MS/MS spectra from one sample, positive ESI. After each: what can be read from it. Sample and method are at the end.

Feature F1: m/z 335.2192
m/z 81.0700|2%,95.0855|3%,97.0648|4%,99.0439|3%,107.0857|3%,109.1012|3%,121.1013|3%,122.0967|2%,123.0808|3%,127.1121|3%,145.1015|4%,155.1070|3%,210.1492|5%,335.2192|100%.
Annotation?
Ion formula C18H32NaO4+; adduct and structure open. This ion alone may not settle the call. RT 4.5 min.
Peaks: 81.0700: C6H9+; 95.0855: C7H11+; 97.0648: C6H9O+; 99.0439: C5H7O2+; 107.0857: C8H11+; 109.1012: C8H13+; 121.1013: C9H13+; 123.0808: C8H11O+; 127.1121: C8H15O+; 145.1015: C11H13+ loss of C7H19NaO4; 155.1070: C9H15O2+ loss of C9H17NaO2; 335.2192: precursor

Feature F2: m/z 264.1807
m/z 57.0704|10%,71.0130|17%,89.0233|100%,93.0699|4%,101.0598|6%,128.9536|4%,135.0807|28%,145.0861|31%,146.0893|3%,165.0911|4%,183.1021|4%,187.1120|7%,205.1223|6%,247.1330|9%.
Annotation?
[M+NH4]+ of C12H22O5, probably dibutyl (s)-malate, CCCCOC(=O)CC(O)C(=O)OCCCC. RT 4.5 min.
Ranked candidates for C12H22O5 [M+NH4]+: dibutyl (s)-malate, CCCCOC(=O)CC(O)C(=O)OCCCC: 0.70; not listed: 0.30
Peaks: 57.0704: C4H9+ from *CCCC; 71.0130: C3H3O2+ loss of C9H23NO3; 89.0233: C3H5O3+ loss of C9H21NO2; 101.0598: C5H9O2+ from *C(=O)OCCCC; 135.0807: C9H11O+ loss of C3H15NO4; 145.0861: C7H13O3+ loss of C5H13NO2; 165.0911: C10H13O2+ loss of C2H13NO3; 183.1021: C10H15O3+ loss of C2H11NO2

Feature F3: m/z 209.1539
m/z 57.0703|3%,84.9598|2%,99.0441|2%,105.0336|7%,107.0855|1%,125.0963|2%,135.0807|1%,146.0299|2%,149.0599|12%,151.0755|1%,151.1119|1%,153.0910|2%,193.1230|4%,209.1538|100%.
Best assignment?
Ion formula probably C13H21O2+. RT 4.5 min.
Peaks: 57.0703: C4H9+ loss of C9H12O2; 99.0441: C5H7O2+ loss of C8H14; 105.0336: C7H5O+ loss of C6H16O; 107.0855: C8H11+ loss of C5H10O2; 125.0963: C8H13O+ loss of C5H8O; 135.0807: C9H11O+ loss of C4H10O; 151.0755: C9H11O2+ loss of C4H10; 151.1119: C10H15O+ loss of C3H6O; 153.0910: C9H13O2+ loss of C4H8; 193.1230: C12H17O2+ loss of CH4; 209.1538: precursor

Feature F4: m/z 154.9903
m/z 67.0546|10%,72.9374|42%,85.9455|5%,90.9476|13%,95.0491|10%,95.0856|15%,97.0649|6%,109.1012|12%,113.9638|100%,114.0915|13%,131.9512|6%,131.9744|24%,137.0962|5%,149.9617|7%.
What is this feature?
Likely iron adduct ion: FeC4H7N2O+. RT 4.5 min.

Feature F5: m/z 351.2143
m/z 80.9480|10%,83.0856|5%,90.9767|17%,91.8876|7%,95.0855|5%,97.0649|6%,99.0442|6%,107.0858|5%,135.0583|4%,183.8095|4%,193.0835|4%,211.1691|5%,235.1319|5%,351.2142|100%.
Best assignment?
Ion formula probably C18H32NaO5+. This scan alone may not settle the call. RT 4.5 min.

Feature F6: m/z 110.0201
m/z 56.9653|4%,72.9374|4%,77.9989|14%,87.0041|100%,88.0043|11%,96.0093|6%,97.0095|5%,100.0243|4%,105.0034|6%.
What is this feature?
Likely magnesium adduct ion: MgC2H4N3O+. RT 4.5 min.

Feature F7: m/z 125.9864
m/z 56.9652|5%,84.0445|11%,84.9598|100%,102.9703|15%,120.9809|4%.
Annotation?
Likely calcium adduct ion: CaC3H4NO2+. RT 4.5 min.

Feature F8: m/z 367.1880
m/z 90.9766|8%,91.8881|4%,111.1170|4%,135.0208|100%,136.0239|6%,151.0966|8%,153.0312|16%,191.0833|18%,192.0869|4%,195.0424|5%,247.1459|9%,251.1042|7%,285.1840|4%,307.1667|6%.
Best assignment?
Ion formula probably C18H32KO5+. This ion alone may not settle the call. RT 4.6 min.
Peaks: 111.1170: C8H15+; 135.0208: C6H8KO+; 151.0966: C6H15O4+; 153.0312: C6H10KO2+; 191.0833: C10H16KO+ loss of C8H16O4; 195.0424: C8H12KO3+ loss of C10H20O2; 247.1459: C14H24KO+ loss of C4H8O4; 251.1042: C12H20KO3+ loss of C6H12O2; 307.1667: C16H28KO3+ loss of C2H4O2

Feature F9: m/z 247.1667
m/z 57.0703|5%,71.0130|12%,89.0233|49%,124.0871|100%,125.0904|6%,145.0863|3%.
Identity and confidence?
Ion formula C14H24NaO2+; adduct and structure open. This ion alone may not settle the call. RT 4.6 min.

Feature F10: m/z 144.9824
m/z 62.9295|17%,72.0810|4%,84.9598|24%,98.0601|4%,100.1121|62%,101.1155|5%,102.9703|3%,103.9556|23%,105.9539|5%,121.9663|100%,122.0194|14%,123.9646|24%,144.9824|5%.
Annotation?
Reads as inorganic or metal-containing ion. This scan alone may not settle the call. RT 4.6 min.

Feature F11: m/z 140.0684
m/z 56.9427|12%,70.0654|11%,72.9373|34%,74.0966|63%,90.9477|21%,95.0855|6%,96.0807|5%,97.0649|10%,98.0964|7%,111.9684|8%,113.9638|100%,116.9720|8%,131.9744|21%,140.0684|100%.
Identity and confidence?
Low-mass fragments fit 70.0654 C4H8N+. No formula scored well. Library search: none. RT 4.6 min.

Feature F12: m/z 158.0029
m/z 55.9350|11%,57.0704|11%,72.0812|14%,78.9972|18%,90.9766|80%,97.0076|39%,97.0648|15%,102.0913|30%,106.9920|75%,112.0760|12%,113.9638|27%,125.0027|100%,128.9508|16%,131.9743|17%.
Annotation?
No formula scored well. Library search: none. RT 4.6 min.

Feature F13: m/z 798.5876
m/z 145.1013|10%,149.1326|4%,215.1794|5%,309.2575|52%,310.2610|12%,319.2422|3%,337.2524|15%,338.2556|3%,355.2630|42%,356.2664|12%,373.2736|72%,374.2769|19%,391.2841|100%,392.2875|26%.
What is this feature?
[2M+NH4]+ of C24H38O4; probably 12-Ketolithocholic acid, CC(CCC(=O)O)C1CCC2C3CCC4CC(O)CCC4(C)C3CC(=O)C12C or a near isomer. Class: Steroids and steroid derivatives. This ion alone may not settle the call. RT 4.7 min.
Peaks: 145.1013: C11H13+; 215.1794: C16H23+; 309.2575: C23H33+; 337.2524: C24H33O+; 355.2630: C24H35O2+; 373.2736: C24H37O3+; 391.2841: C24H39O4+

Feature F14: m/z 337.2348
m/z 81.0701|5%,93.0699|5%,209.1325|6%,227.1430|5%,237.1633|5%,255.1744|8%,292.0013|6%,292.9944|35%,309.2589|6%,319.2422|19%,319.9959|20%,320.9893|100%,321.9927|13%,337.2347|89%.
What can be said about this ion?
Ion formula probably C18H34NaO4+. This scan alone may not settle the call. Some main peaks are unassigned, so the spectrum may be mixed. RT 4.7 min.

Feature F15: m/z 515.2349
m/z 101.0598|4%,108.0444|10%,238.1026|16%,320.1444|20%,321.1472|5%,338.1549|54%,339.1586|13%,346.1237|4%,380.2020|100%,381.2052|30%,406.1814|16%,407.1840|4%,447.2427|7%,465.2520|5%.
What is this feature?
Ion C31H32FN2O4+, likely [M+H]+ of C31H31FN2O4; structure open. RT 4.7 min.
Ranked candidates for C31H31FN2O4 [M+H]+: CC(C)c1c(C(=O)Nc2ccc(O)cc2)c(-c2ccccc2)c(-c2ccc(F)cc2)n1CCCCC(=O)O (in silico): 0.16; not listed: 0.84
Peaks: 101.0598: C5H9O2+; 108.0444: C6H6NO+; 238.1026: C16H13FN+; 346.1237: C22H17FNO2+ loss of C9H15NO2
